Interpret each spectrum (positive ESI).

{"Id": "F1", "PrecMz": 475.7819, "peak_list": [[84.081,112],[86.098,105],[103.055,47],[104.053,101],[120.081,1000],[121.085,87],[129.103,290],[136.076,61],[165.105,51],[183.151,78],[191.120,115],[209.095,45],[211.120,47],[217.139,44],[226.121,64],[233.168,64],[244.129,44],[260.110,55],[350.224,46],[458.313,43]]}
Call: By mass alone: 136.076 C8H10NO+, 84.081 C5H10N+. RT 3.8 min.

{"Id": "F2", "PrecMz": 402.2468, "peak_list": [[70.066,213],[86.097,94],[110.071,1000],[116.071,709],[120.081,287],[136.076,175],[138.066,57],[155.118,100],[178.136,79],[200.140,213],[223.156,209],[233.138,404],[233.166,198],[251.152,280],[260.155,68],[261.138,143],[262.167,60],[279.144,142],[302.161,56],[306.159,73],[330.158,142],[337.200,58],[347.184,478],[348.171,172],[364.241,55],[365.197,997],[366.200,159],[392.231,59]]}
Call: By mass alone: 155.118 C8H15N2O+, 138.066 C6H8N3O+, 116.071 C5H10NO2+, 110.071 C5H8N3+, 86.097 C5H12N+, 70.066 C4H8N+. RT 3.8 min.

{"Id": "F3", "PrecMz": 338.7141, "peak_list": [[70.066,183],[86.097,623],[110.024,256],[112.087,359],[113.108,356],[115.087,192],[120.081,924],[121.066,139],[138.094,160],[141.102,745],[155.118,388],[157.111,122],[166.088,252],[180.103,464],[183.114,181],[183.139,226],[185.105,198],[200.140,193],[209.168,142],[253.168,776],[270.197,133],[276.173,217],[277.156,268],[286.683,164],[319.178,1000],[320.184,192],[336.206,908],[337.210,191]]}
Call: By mass alone: 113.108 C6H13N2+, 110.024 C5H4NO2+, 86.097 C5H12N+, 70.066 C4H8N+. RT 3.8 min.

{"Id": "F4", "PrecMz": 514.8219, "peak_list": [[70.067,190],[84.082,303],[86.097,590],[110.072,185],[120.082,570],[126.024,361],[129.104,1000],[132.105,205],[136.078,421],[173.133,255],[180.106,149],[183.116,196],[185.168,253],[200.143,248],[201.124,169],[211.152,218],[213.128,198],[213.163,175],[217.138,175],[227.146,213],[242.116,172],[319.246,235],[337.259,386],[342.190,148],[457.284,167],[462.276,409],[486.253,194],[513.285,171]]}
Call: By mass alone: 173.133 C13H17+. RT 3.9 min.

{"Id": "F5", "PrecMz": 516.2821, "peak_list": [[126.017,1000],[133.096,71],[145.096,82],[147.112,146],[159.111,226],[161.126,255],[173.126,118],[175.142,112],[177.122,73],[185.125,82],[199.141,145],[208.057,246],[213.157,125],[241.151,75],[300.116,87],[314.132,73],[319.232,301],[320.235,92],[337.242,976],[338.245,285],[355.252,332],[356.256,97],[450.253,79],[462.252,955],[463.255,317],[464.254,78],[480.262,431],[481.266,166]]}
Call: By mass alone: 145.096 C6H13N2O2+, 133.096 C5H13N2O2+. RT 4.0 min.

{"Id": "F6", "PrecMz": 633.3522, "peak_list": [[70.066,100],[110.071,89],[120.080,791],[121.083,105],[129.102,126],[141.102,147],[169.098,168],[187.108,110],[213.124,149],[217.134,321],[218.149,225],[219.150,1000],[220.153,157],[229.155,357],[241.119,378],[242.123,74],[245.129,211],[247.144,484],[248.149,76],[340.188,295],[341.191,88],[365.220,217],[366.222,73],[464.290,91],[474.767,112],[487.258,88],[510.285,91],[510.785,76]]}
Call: By mass alone: 110.071 C5H8N3+, 70.066 C4H8N+. RT 4.3 min.

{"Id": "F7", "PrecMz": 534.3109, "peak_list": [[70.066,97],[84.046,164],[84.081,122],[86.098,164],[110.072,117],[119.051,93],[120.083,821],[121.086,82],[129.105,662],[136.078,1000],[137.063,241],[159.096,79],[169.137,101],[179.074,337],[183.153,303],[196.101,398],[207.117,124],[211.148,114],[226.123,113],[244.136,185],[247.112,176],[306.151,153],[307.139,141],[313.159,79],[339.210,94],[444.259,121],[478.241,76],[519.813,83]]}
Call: Ion formula probably C26H48NO8S+. This ion alone may not settle the call. RT 3.8 min.
Peak formulas, by exact mass: m/z 70.066 C4H8N+; m/z 84.081 C5H10N+; m/z 136.078 C5H14NOS+; m/z 137.063 C5H13O2S+; m/z 179.074 C7H15O3S+; m/z 196.101 C7H18NO3S+; m/z 207.117 C16H15+; m/z 211.148 C16H19+; m/z 226.123 C15H16NO+; m/z 244.136 C12H22NO2S+; m/z 247.112 C18H15O+; m/z 307.139 C13H23O8+; m/z 444.259 C22H38NO8+ (loss of C4H10S)

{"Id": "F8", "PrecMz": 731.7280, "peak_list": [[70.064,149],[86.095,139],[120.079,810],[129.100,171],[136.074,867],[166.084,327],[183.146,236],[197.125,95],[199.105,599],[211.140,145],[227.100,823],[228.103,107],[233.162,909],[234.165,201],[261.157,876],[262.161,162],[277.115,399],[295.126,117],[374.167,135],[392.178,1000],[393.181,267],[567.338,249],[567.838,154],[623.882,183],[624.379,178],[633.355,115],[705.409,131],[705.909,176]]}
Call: By mass alone: 70.064 C4H8N+. RT 4.2 min.

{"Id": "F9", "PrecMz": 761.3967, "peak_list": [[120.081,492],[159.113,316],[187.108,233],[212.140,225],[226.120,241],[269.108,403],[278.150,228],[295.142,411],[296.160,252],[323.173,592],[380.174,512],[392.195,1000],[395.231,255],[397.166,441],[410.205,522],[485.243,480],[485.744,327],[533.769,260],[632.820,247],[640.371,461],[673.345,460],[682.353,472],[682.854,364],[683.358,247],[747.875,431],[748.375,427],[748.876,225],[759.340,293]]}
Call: By mass alone: 159.113 C7H15N2O2+. RT 3.9 min.

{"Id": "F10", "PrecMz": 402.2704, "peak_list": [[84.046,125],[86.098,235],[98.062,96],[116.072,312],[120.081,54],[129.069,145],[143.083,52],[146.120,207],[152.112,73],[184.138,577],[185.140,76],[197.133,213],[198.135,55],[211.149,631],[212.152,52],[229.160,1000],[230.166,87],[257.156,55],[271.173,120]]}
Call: By mass alone: 129.069 C10H9+. RT 3.9 min.

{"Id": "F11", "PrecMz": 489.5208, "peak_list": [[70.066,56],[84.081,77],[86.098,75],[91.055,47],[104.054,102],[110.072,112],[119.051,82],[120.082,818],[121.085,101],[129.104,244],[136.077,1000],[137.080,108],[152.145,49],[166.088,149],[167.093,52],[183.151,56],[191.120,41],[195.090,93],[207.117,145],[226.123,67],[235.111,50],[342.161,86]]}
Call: By mass alone: 84.081 C5H10N+, 70.066 C4H8N+. RT 3.6 min.

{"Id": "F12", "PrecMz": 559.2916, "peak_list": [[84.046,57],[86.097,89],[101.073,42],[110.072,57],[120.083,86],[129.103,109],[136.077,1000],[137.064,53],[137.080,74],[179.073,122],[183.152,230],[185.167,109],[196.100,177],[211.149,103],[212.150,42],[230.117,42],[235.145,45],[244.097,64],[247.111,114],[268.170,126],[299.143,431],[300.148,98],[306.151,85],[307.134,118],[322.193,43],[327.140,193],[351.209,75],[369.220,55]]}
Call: By mass alone: 86.097 C5H12N+. RT 3.8 min.

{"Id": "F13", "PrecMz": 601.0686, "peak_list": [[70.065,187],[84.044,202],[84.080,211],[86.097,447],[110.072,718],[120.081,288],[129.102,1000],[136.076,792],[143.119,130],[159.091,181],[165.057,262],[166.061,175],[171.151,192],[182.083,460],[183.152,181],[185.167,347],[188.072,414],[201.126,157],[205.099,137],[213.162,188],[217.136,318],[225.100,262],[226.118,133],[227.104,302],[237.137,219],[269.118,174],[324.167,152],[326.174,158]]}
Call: By mass alone: 159.091 C10H11N2+, 86.097 C5H12N+, 84.080 C5H10N+, 84.044 C4H6NO+, 70.065 C4H8N+. RT 3.7 min.

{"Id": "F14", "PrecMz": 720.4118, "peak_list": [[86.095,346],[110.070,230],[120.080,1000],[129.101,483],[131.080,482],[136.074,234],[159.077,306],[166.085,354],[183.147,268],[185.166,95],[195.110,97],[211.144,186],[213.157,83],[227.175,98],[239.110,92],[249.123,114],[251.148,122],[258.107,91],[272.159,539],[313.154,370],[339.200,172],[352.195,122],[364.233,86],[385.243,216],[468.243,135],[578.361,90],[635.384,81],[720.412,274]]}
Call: Ion formula probably C38H54N7O7+. This ion alone may not settle the call. RT 4.3 min.
Peak formulas, by exact mass: m/z 136.074 C6H8N4+•; m/z 159.077 C6H11N2O3+; m/z 166.085 C9H12NO2+; m/z 211.144 C11H19N2O2+; m/z 227.175 C12H23N2O2+; m/z 249.123 C13H17N2O3+; m/z 251.148 C11H23O6+; m/z 258.107 C10H16N3O5+; m/z 272.159 C12H22N3O4+; m/z 313.154 C18H21N2O3+; m/z 385.243 C18H33N4O5+; m/z 468.243 C21H34N5O7+; m/z 720.412 C38H54N7O7+ precursor

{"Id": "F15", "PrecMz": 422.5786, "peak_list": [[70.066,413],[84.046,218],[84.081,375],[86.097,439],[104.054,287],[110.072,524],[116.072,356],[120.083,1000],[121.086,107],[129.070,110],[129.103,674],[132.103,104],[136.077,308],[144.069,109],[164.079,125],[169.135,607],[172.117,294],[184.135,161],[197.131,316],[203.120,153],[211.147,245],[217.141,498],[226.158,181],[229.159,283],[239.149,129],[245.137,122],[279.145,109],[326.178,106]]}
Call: By mass alone: 129.070 C10H9+, 86.097 C5H12N+, 84.081 C5H10N+. RT 3.5 min.

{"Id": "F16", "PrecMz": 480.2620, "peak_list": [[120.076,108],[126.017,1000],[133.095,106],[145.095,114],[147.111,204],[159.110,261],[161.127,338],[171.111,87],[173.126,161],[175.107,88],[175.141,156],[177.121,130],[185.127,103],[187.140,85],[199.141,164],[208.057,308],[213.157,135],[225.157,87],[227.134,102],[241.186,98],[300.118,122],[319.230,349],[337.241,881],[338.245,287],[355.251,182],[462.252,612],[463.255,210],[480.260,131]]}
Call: Unassigned. RT 4.0 min.

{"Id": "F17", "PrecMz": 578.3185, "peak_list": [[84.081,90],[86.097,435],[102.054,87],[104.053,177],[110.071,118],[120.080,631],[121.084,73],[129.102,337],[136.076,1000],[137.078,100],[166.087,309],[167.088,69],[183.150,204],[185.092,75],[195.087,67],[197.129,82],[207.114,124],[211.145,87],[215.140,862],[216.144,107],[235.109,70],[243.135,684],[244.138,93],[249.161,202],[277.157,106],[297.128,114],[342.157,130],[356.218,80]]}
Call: By mass alone: 166.087 C9H12NO2+, 136.076 C8H10NO+, 110.071 C5H8N3+, 102.054 C4H8NO2+, 86.097 C5H12N+, 84.081 C5H10N+. RT 3.9 min.

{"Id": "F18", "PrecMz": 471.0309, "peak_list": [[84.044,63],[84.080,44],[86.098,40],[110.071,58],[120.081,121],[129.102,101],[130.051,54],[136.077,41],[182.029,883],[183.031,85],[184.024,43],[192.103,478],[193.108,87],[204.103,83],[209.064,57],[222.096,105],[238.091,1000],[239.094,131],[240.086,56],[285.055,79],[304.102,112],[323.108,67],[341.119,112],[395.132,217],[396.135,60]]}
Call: By mass alone: 84.044 C4H6NO+. Tentative formulas, best first: C12H17N4O12P2+, score 0.13. RT 3.8 min.

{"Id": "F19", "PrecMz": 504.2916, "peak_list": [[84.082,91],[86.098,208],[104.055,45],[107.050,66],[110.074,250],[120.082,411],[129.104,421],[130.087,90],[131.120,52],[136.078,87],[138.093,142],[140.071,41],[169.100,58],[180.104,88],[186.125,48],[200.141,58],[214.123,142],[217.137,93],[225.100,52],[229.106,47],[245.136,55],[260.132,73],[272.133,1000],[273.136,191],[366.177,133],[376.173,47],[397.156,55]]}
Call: By mass alone: 130.087 C6H12NO2+, 107.050 C7H7O+. RT 3.9 min.

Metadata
Organism: Mus musculus
MS platform: impact
Method: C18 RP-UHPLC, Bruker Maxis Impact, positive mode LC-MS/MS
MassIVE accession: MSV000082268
